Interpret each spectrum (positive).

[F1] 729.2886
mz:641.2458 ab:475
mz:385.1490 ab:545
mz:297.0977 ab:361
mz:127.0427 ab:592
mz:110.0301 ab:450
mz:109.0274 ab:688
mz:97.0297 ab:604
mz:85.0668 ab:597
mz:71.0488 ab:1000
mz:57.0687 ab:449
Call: Ion C32H50NaO17+, likely [M+Na]+ of C32H50O17; structure open. Another ion of the same compound would help confirm this. Estimated probability 0.75. Elutes at 2.3 min.

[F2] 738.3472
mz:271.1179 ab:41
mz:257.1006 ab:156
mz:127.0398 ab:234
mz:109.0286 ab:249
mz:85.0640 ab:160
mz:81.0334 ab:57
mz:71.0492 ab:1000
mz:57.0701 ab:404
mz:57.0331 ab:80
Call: Fragments with one fitting formula: 57.0701 C4H9+, 57.0331 C3H5O+. Formula candidates: C40H52NO12+ (score 0.17, explains 98%); C33H56NO17+ (score 0.13, explains 98%). Elutes at 2.3 min.

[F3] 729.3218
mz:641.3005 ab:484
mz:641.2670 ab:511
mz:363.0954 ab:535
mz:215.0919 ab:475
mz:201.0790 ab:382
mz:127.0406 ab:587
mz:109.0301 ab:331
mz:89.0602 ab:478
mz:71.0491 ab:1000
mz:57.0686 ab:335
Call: Fragments with one fitting formula: 89.0602 C4H9O2+, 57.0686 C4H9+. Commonly read as 89.0602 (polyethylene glycol unit), though other structures fit. Elutes at 2.3 min.

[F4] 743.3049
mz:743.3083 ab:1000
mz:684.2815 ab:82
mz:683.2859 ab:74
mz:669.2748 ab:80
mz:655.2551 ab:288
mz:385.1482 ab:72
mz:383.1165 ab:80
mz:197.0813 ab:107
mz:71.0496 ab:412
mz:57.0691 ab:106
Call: Neutral losses: C2H4O2 to 683.2859. Fragments with one fitting formula: 57.0691 C4H9+. Elutes at 2.4 min.

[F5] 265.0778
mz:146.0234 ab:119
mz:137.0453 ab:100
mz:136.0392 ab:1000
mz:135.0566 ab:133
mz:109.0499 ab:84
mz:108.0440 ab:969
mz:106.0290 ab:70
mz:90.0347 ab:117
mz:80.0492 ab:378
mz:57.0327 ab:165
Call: Fragments with one fitting formula: 57.0327 C3H5O+. Formula candidates: C10H12F3N2O3+ (score 0.16, explains 88%). Elutes at 2.6 min.

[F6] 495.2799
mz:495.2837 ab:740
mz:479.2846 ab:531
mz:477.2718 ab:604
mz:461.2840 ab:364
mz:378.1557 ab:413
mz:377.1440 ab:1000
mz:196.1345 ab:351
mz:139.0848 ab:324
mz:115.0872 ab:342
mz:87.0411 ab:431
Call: Neutral losses: H2O to 477.2718. Fragments with one fitting formula: 115.0872 C5H11N2O+. Formula candidates: C24H39N4O7+ (score 0.19, explains 91%). Elutes at 2.8 min.

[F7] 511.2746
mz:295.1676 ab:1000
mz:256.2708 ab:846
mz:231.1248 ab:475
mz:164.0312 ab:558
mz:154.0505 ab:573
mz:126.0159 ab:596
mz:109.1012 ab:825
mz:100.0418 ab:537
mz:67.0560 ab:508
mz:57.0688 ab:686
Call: Fragments with one fitting formula: 109.1012 C8H13+, 57.0688 C4H9+. Elutes at 2.8 min.

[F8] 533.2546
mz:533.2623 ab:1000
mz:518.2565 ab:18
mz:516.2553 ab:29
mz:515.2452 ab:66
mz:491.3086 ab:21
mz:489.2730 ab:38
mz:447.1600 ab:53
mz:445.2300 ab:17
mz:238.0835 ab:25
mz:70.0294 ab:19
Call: Neutral losses: H2O to 515.2452. Fragments with one fitting formula: 70.0294 C3H4NO+. Elutes at 2.9 min.

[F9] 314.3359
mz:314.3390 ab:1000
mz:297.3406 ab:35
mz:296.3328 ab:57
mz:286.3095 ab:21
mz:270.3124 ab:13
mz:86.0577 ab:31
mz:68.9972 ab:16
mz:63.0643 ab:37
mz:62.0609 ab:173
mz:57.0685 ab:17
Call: Fragments with one fitting formula: 62.0609 C2H8NO+, 57.0685 C4H9+. Elutes at 3.0 min.

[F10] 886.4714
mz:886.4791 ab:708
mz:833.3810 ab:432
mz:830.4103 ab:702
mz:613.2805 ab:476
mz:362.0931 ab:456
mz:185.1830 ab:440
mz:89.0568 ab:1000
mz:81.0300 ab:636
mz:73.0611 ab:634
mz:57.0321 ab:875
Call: Neutral losses: C4H8 to 830.4103. Fragments with one fitting formula: 57.0321 C3H5O+. Elutes at 3.1 min.

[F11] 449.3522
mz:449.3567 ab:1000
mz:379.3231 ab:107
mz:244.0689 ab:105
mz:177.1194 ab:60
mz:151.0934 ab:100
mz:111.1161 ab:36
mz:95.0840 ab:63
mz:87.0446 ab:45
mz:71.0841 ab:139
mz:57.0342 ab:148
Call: Fragments with one fitting formula: 87.0446 C4H7O2+, 71.0841 C5H11+, 57.0342 C3H5O+. Elutes at 3.3 min.

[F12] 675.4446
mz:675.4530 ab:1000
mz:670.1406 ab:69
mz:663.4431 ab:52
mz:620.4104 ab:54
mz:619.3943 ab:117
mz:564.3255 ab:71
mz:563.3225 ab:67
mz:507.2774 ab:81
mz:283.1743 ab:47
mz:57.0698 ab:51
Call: Fragments with one fitting formula: 57.0698 C4H9+. Formula candidates: C39H63O9+ (score 0.15, explains 59%). Elutes at 3.7 min.

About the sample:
Sample origin: Antarctic bacteria
MS platform: Agilent QTOF
Preparation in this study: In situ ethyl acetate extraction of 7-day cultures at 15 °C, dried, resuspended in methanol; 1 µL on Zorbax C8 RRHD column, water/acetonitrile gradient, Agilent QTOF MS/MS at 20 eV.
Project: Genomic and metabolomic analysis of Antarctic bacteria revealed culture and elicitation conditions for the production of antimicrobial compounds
